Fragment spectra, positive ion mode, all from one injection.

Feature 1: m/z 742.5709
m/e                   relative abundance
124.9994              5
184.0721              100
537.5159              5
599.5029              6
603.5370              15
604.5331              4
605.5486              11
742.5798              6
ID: Likely formula C42H80NO7P ([M+H]+, ion C42H81NO7P+). Likely class: Glycerophospholipids. Confidence 0.87. RT = 8.5 min.
Assigned peaks: 124.9994: C2H6O4P+; 599.5029: C39H67O4+; 605.5486: C39H73O4+; 742.5798: precursor

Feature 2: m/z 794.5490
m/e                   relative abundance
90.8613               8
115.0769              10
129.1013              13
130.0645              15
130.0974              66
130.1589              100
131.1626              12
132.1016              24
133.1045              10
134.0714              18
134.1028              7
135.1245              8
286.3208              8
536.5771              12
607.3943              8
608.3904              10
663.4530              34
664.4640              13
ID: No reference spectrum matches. No confident formula. Fragments with one fitting formula: 130.1589 C8H20N+, 130.0645 C9H8N+. RT = 11.3 min

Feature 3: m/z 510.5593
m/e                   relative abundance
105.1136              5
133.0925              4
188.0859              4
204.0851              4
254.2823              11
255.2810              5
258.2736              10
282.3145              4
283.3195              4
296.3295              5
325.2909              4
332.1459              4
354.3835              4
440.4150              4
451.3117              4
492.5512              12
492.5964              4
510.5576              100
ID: Ion formula probably C34H72NO+. A better scan would help confirm this. RT = 8.4 min

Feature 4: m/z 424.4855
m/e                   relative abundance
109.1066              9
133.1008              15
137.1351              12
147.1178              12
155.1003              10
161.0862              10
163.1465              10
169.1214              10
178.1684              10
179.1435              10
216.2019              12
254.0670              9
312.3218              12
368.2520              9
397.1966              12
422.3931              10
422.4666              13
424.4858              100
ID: Ion formula probably C29H62N+. RT = 9.5 min

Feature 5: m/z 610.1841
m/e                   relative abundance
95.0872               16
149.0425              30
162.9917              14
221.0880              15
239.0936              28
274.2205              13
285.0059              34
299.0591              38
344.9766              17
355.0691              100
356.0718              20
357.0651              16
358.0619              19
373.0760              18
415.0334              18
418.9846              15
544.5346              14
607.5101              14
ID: Likely siloxane background ion. A better scan would help confirm this. Confidence 0.79. RT = 11.2 min

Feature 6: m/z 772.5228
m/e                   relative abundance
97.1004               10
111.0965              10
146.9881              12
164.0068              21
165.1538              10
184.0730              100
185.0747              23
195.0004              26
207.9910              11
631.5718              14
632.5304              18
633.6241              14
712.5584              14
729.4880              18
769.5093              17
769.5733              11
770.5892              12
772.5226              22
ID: Ion formula probably C45H75NO7P+. RT = 10.1 min

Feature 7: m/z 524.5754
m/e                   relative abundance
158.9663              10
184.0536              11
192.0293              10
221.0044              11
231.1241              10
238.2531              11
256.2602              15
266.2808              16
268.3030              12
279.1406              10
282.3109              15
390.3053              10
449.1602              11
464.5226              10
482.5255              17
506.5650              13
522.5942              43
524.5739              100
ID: Ion formula probably C35H74NO+. A better scan would help confirm this. RT = 11.4 min

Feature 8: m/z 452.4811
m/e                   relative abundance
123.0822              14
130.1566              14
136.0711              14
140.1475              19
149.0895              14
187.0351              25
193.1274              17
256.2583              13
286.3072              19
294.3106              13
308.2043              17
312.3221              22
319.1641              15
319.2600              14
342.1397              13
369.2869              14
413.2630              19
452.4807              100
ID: Ion formula probably C30H62NO+. A better scan would help confirm this. Much of the strong signal is not assigned to this ion. RT = 12.1 min

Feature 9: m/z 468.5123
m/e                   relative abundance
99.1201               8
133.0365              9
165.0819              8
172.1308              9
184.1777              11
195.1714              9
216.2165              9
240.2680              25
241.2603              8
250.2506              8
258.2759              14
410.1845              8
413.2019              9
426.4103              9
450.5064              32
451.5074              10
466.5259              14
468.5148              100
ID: Ion formula probably C31H66NO+. RT = 9.4 min

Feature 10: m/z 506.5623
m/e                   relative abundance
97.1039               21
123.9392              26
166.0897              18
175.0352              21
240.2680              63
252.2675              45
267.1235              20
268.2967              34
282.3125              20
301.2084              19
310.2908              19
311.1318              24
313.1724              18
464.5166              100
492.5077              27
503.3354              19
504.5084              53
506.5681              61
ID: Ion formula probably C35H72N+. Much of the strong signal is not assigned to this ion. RT = 11.8 min

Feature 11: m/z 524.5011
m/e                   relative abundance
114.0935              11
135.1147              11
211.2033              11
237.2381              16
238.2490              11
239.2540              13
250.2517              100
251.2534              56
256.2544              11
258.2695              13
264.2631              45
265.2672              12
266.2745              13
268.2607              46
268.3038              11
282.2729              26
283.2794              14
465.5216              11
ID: Tentatively the lipid Cer 33:1;O2 (C33H65NO3, [M+H]+). Much of the strong signal is not assigned to this ion. RT = 10.8 min

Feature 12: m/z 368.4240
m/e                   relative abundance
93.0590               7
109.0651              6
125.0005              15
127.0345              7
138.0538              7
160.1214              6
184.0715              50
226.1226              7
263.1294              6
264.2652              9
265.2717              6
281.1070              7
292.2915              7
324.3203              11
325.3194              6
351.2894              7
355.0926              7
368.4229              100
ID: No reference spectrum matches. No confident formula. Fragments with one fitting formula: 109.0651 C7H9O+. RT = 8.7 min

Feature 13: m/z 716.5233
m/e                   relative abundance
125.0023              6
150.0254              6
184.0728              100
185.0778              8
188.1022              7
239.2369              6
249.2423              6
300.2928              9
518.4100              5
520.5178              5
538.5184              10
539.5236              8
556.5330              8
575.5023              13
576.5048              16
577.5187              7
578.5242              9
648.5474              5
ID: Ion formula C39H75NO8P+; adduct and structure open. Likely class: Glycerophospholipids. A better scan would help confirm this. Confidence 0.96. RT = 9.7 min.
Assigned peaks: 239.2369: C16H31O+; 538.5184: C34H68NO3+; 575.5023: C37H67O4+; 577.5187: C37H69O4+

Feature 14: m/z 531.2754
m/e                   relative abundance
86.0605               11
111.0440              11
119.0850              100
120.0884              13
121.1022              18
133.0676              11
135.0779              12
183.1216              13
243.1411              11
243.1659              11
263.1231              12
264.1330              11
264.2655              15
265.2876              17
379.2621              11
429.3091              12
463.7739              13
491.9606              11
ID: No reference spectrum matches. No confident formula. Fragments with one fitting formula: 119.0850 C9H11+, 86.0605 C4H8NO+. RT = 8.0 min

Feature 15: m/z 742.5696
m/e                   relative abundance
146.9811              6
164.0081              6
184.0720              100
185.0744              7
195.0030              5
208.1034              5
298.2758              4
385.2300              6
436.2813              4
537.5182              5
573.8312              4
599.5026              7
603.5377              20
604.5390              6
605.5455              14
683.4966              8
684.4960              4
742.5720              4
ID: Likely formula C42H80NO7P ([M+H]+, ion C42H81NO7P+). Likely class: Glycerophospholipids. Confidence 0.82. RT = 8.7 min.
Assigned peaks: 436.2813: C21H43NO6P+; 537.5182: C35H69O3+; 599.5026: C39H67O4+; 605.5455: C39H73O4+; 683.4966: C39H72O7P+; 684.4960: C38H71NO7P+; 742.5720: precursor

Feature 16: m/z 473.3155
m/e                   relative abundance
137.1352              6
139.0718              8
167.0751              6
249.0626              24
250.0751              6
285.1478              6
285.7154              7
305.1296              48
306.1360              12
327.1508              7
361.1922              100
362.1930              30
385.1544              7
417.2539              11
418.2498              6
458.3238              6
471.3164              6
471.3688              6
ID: Likely formula C29H45O3P ([M+H]+, ion C29H46O3P+). Likely class: Benzene and substituted derivatives. Confidence 0.87. RT = 9.2 min.
Assigned peaks: 305.1296: C17H22O3P+; 306.1360: C17H23O3P+•; 361.1922: C21H30O3P+; 417.2539: C25H38O3P+
Chance of each structure for C29H45O3P [M+H]+: CC(C)(C)c1ccc(OP(C)(=O)Oc2ccc(C(C)(C)C)cc2C(C)(C)C)c(C(C)(C)C)c1: 0.25; bis(2,4-ditert-butylphenyl) methyl phosphite, COP(Oc1ccc(C(C)(C)C)cc1C(C)(C)C)Oc1ccc(C(C)(C)C)cc1C(C)(C)C: 0.14; Cc1cc(C(C)(C)C)c(OP(O)Oc2ccc(C(C)(C)C)cc2C(C)(C)C)c(C(C)(C)C)c1: 0.11; other: 0.50

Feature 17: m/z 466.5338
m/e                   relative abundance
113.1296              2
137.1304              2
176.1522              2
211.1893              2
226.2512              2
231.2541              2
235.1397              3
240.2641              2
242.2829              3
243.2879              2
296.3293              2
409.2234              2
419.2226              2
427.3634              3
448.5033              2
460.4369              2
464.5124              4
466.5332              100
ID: Ion formula probably C32H68N+. A better scan would help confirm this. RT = 10.2 min

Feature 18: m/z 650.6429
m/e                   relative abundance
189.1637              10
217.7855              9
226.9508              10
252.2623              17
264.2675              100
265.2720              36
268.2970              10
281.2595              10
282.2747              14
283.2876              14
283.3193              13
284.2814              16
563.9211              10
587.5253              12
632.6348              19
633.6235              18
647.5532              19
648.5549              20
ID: Likely formula C42H83NO3 ([M+H]+, ion C42H84NO3+). Much of the strong signal is not assigned to this ion. RT = 12.4 min

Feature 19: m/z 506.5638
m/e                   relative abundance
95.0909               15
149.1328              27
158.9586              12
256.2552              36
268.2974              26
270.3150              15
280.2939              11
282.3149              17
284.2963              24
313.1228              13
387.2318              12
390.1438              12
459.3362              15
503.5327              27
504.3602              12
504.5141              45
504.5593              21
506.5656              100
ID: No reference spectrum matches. No confident formula. Fragments with one fitting formula: 149.1328 C11H17+. RT = 11.5 min

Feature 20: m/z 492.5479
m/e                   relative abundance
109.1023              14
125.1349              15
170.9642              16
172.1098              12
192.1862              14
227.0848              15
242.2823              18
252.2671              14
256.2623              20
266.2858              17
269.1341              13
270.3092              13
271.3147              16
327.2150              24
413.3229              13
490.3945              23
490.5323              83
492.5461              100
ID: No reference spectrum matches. Candidate ion formulas, none certain: C34H70N+ (30% of fragment height). RT = 10.5 min

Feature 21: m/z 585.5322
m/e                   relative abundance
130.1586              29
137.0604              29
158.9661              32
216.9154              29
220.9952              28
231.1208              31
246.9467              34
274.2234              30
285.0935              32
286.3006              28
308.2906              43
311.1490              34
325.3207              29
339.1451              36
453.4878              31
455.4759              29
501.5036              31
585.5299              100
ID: Ion formula probably C38H69N2O2+. A better scan would help confirm this. Much of the strong signal is not assigned to this ion. RT = 12.3 min

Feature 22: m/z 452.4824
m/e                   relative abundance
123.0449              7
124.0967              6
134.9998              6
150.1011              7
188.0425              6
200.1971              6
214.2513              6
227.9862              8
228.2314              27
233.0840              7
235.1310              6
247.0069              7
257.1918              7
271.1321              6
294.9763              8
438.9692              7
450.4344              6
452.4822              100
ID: Ion formula probably C30H62NO+. A better scan would help confirm this. RT = 12.1 min

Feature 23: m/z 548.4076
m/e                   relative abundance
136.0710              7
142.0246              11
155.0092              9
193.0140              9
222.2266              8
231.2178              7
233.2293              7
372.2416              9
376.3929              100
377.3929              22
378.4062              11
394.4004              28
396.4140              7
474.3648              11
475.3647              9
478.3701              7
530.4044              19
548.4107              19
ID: Ion formula probably C29H59NO6P+. A better scan would help confirm this. Confidence 0.80. RT = 8.5 min.
Assigned peaks: 155.0092: C3H8O5P+; 376.3929: C26H50N+; 378.4062: C26H52N+; 394.4004: C26H52NO+; 548.4107: precursor

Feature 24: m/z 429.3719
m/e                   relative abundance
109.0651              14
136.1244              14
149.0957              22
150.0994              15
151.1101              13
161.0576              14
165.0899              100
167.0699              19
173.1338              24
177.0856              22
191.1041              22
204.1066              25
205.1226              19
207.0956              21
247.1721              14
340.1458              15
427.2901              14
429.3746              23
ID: Ion formula C29H49O2+; adduct and structure open. A better scan would help confirm this. Much of the strong signal is not assigned to this ion. RT = 10.2 min

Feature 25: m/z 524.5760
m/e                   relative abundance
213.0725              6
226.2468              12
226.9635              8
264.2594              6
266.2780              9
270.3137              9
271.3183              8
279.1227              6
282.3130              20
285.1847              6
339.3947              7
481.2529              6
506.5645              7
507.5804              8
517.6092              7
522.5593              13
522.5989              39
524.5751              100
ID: Ion formula probably C35H74NO+. A better scan would help confirm this. RT = 11.4 min

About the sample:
Source: Homo sapiens
MS platform: maXis
Sample: material: cystic fibrosis sputum; treatment: uncultured sputum; clinical group: cystic fibrosis
Dataset: WinCF pH Experiment Dec 2015
